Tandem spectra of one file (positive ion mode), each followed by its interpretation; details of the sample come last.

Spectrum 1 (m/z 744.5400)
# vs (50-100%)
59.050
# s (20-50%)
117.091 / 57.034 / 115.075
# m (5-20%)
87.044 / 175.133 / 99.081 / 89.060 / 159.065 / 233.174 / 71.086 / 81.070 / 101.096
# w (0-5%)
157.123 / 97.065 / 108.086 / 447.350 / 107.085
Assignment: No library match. Formula candidates: C44H74NO8+, score 0.28. By mass alone: 89.060 C4H9O2+, 87.044 C4H7O2+, 81.070 C6H9+, 71.086 C5H11+, 59.050 C3H7O+, 57.034 C3H5O+. Observed at 347 s.

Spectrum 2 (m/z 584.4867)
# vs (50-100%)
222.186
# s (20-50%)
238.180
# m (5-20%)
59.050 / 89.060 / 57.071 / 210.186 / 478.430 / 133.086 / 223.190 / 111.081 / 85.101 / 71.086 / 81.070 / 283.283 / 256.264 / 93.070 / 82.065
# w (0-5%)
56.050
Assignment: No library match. Formula: undetermined. By mass alone: 93.070 C7H9+, 89.060 C4H9O2+, 85.101 C6H13+, 82.065 C5H8N+, 81.070 C6H9+, 71.086 C5H11+, 59.050 C3H7O+, 57.071 C4H9+. Observed at 350 s.

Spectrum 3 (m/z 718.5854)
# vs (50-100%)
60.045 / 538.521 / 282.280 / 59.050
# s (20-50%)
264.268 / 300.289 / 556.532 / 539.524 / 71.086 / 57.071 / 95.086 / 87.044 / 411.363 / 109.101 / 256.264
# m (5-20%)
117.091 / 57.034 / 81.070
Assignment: Likely formula C40H79NO9 ([M+H]+, ion C40H80NO9+). A better scan would help confirm this. Estimated probability 0.82. Observed at 359 s.

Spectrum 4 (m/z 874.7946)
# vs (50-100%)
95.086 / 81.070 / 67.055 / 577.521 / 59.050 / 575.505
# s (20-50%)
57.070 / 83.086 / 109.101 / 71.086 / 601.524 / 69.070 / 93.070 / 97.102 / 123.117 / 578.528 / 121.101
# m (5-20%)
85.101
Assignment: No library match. Formula: undetermined. By mass alone: 109.101 C8H13+, 95.086 C7H11+, 83.086 C6H11+, 81.070 C6H9+, 71.086 C5H11+, 67.055 C5H7+, 59.050 C3H7O+, 57.070 C4H9+. Observed at 355 s.

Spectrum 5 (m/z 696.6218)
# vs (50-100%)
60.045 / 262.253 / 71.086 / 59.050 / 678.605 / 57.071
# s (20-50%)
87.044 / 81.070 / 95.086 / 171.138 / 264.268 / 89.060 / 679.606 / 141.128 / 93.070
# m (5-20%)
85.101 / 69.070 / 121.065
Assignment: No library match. Formula: undetermined. By mass alone: 95.086 C7H11+, 89.060 C4H9O2+, 87.044 C4H7O2+, 81.070 C6H9+, 71.086 C5H11+, 60.045 C2H6NO+, 59.050 C3H7O+, 57.071 C4H9+. Possible markers: 89.060 (polyethylene glycol unit). Observed at 346 s.

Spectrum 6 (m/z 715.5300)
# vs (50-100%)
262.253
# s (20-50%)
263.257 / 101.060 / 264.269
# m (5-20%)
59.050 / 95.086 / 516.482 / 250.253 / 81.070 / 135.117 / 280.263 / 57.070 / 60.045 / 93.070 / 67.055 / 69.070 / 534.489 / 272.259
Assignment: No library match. Formula: undetermined. By mass alone: 135.117 C10H15+, 95.086 C7H11+, 93.070 C7H9+, 81.070 C6H9+, 67.055 C5H7+, 60.045 C2H6NO+, 59.050 C3H7O+, 57.070 C4H9+. Observed at 352 s.

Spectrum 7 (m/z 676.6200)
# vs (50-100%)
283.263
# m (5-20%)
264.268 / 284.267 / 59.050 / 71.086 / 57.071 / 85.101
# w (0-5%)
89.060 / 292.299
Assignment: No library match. Formula candidates: C43H82NO4+, score 0.18. By mass alone: 85.101 C6H13+, 71.086 C5H11+, 59.050 C3H7O+, 57.071 C4H9+. Observed at 364 s.

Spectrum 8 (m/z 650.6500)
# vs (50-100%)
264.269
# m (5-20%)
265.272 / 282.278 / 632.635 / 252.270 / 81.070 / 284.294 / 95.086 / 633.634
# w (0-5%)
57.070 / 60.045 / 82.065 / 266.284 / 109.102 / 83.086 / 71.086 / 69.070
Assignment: Main product ions: 632.635 C42H82NO2+, 282.278 C18H36NO+, 264.269 C18H34N+. Tentatively the lipid Cer 42:1;O2 (C42H83NO3, [M+H]+). Estimated probability 0.58. Observed at 364 s.

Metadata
Organism: Homo sapiens
Instrument: Q Exactive
Run details: method: C18 reverse phase, positive ESI, Q Exactive; material: feces; extract: ethanol-water (9:1); time: day 1
